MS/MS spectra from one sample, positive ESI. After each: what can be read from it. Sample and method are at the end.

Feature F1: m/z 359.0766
73.066 (30) 86.097 (27) 101.061 (35) 105.071 (246) [C8H9+] 135.117 (40) 151.040 (25) 153.018 (834) [C7H5O4+] 154.022 (62) 191.034 (24) 192.042 (52) 203.180 (47) 207.102 (278) 247.094 (27) 295.050 (25) 299.055 (51) [C16H11O6+ loss of C2H4O2] 316.058 (88) [C16H12O7+•] 317.066 (789) [C16H13O7+ loss of C2H2O] 318.069 (136) 341.066 (121) [C18H13O7+ loss of H2O] 342.069 (28) 357.188 (40) 359.076 (1000) [C18H15O8+ precursor]
-> Best ion formula, uncertain: C18H15O8+. RT 352 s.

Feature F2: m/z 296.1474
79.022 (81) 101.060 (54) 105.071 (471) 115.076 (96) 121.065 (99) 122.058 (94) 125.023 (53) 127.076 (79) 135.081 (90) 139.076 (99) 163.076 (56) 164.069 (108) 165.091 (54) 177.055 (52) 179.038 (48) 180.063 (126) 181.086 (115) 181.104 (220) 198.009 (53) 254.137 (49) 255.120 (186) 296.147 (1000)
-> Precursor loses C2H2O to 254.137. By mass alone: 115.076 C6H11O2+, 105.071 C8H9+, 101.060 C5H9O2+. No confident formula. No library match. RT 352 s.

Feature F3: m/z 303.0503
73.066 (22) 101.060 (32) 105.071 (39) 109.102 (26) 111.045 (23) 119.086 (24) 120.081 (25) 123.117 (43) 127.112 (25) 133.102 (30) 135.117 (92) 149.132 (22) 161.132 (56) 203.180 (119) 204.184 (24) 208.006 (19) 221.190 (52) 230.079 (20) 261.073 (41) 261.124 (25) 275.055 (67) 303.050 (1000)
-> By mass alone: 101.060 C5H9O2+, 73.066 C4H9O+. No confident formula. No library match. RT 353 s.

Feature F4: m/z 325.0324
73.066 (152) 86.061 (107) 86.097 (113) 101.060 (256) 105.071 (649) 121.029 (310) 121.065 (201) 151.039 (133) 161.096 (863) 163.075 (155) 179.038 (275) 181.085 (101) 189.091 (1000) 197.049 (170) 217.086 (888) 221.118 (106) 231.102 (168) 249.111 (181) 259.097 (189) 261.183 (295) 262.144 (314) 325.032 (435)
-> By mass alone: 105.071 C8H9+, 101.060 C5H9O2+, 86.097 C5H12N+, 86.061 C4H8NO+, 73.066 C4H9O+. No confident formula. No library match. RT 354 s.

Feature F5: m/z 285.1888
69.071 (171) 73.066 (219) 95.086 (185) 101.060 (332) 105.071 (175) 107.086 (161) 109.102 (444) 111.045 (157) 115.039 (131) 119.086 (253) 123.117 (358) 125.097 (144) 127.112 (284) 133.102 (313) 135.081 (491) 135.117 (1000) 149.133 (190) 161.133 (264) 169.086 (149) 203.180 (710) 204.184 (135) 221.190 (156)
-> By mass alone: 149.133 C11H17+, 135.117 C10H15+, 125.097 C8H13O+, 123.117 C9H15+, 109.102 C8H13+, 107.086 C8H11+, 101.060 C5H9O2+, 95.086 C7H11+, 73.066 C4H9O+, 69.071 C5H9+. Tentative formulas, best first: C16H29O2S+ 0.14. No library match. RT 354 s.

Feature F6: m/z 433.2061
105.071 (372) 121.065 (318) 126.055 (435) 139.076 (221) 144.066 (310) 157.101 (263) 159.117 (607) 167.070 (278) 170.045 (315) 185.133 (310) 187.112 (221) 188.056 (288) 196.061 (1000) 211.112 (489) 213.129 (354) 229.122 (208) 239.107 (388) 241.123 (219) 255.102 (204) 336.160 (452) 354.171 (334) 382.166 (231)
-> Likely calcium adduct ion: CaC15H36N3O7Na+. RT 355 s.

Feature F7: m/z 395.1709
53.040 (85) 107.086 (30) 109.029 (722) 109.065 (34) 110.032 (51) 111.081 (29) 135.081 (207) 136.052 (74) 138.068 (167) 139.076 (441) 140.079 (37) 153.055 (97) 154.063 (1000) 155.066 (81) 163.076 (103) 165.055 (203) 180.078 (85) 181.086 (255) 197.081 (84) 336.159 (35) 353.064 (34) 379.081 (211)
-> Tentative formulas, best first: C20H27O8+ 0.56; C21H23N4O4+ 0.36. Top candidate: [M+H]+ of C20H26O8. Under C20H27O8+: main product ions: 197.081 C10H13O4+, 181.086 C10H13O3+, 165.055 C9H9O3+, 163.076 C10H11O2+, 153.055 C8H9O3+, 139.076 C8H11O2+, 135.081 C9H11O+, 109.029 C6H5O2+, 53.040 C4H5+. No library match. RT 355 s.

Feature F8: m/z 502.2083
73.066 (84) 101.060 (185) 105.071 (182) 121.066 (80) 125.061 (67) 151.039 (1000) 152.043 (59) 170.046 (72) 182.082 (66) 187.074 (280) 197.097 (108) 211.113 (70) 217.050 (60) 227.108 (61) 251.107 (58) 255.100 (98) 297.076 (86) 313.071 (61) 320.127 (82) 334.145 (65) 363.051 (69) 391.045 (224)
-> By mass alone: 125.061 C7H9O2+, 121.066 C8H9O+, 105.071 C8H9+, 101.060 C5H9O2+, 73.066 C4H9O+. No confident formula. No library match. RT 355 s.

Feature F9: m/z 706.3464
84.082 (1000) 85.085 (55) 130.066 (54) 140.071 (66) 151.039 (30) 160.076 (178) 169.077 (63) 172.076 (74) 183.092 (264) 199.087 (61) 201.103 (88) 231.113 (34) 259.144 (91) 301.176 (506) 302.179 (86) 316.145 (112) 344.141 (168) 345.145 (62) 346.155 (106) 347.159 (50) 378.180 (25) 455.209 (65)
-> By mass alone: 130.066 C9H8N+, 84.082 C5H10N+. No confident formula. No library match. RT 356 s.

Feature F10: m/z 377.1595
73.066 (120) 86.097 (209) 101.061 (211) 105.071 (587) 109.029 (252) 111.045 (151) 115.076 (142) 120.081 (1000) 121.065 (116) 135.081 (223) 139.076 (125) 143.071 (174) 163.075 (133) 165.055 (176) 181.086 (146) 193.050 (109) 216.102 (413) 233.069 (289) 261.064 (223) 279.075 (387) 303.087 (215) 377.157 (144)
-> By mass alone: 121.065 C8H9O+, 120.081 C8H10N+, 111.045 C6H7O2+, 109.029 C6H5O2+, 105.071 C8H9+, 101.061 C5H9O2+, 86.097 C5H12N+, 73.066 C4H9O+. No confident formula. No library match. RT 356 s.

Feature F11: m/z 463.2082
95.014 (149) [C5H3O2+] 109.065 (170) [C7H9O+] 127.040 (742) [C6H7O3+] 145.050 (423) [C6H9O4+] 229.087 (140) [C14H13O3+] 243.102 (257) [C15H15O3+] 259.133 (140) [C16H19O3+] 271.096 (438) [C16H15O4+] 285.112 (209) [C17H17O4+] 287.128 (146) [C17H19O4+] 302.140 (137) [C17H20NO4+] 336.123 (161) [C20H18NO4+] 354.134 (253) [C20H20NO5+] 378.133 (230) [C22H20NO5+ loss of CH11NO3] 380.151 (193) [C22H22NO5+ loss of CH9NO3] 396.144 (557) [C22H22NO6+ loss of CH9NO2] 397.148 (180) 410.160 (406) [C23H24NO6+ loss of 2 H2O + NH3] 414.156 (164) [C22H24NO7+ loss of CH7NO] 419.076 (1000) 420.079 (258) 428.169 (152)
-> Best ion formula, uncertain: C23H31N2O8+. Another ion of the same compound would help confirm this. RT 356 s.

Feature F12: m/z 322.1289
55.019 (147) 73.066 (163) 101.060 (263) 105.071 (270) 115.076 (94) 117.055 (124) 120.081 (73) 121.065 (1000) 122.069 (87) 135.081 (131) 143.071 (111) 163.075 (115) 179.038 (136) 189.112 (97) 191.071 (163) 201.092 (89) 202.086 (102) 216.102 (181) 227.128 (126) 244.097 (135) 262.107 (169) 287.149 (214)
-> Tentative formulas, best first: C16H20NO6+ 0.71. Under C16H20NO6+: main product ions: 262.107 C14H16NO4+, 244.097 C14H14NO3+, 216.102 C13H14NO2+, 202.086 C12H12NO2+, 201.092 C13H13O2+, 191.071 C11H11O3+, 163.075 C10H11O2+, 143.071 C7H11O3+, 135.081 C9H11O+, 121.065 C8H9O+, 120.081 C8H10N+, 117.055 C5H9O3+, 115.076 C6H11O2+, 105.071 C8H9+, 101.060 C5H9O2+, 73.066 C4H9O+, 55.019 C3H3O+. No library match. RT 358 s.

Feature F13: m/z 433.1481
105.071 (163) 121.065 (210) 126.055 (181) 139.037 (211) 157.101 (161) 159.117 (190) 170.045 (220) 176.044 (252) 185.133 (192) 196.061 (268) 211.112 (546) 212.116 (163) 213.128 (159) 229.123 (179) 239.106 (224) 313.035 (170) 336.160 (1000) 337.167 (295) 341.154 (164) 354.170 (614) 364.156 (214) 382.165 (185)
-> By mass alone: 159.117 C12H15+, 157.101 C12H13+, 105.071 C8H9+. No confident formula. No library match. RT 358 s.

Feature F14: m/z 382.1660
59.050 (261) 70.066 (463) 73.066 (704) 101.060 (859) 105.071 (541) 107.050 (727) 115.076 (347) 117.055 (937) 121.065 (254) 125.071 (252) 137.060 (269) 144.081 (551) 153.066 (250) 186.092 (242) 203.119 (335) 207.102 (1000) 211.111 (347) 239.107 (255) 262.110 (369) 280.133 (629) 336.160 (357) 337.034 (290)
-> Tentative formulas, best first: C22H24NO5+ 0.62. Top candidate: [M+H]+ of C22H23NO5. Under C22H24NO5+: peaks explained: 336.160 C21H22NO3+, 280.133 C18H18NO2+, 262.110 C14H16NO4+, 239.107 C16H15O2+, 211.111 C15H15O+, 207.102 C12H15O3+, 186.092 C12H12NO+, 144.081 C10H10N+, 137.060 C8H9O2+, 121.065 C8H9O+, 117.055 C5H9O3+, 115.076 C6H11O2+, 107.050 C7H7O+, 105.071 C8H9+, 101.060 C5H9O2+, 73.066 C4H9O+, 70.066 C4H8N+, 59.050 C3H7O+. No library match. RT 359 s.

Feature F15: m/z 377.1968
105.070 (22) 120.081 (25) 135.081 (702) [C9H11O+] 136.084 (66) 166.123 (56) 209.118 (1000) [C12H17O3+] 210.121 (142) 361.164 (20)
-> [M+H]+ of C21H28O6; best candidate, uncertain: Bisphenol A bis(2,3-dihydroxypropyl) ether, CC(C)(c1ccc(OCC(O)CO)cc1)c1ccc(OCC(O)CO)cc1. RT 359 s.
Structure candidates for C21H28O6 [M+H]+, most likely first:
52% Bisphenol A bis(2,3-dihydroxypropyl) ether, CC(C)(c1ccc(OCC(O)CO)cc1)c1ccc(OCC(O)CO)cc1
48% not listed

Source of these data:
Organism: Fusarium fujikuroi
Mass spectrometer: Q Exactive
Run details: medium: low-nitrogen ICI medium (6 mM NH4NO3); material: culture extract; treatment: unconditioned medium control
Dataset: Fusarium
Repository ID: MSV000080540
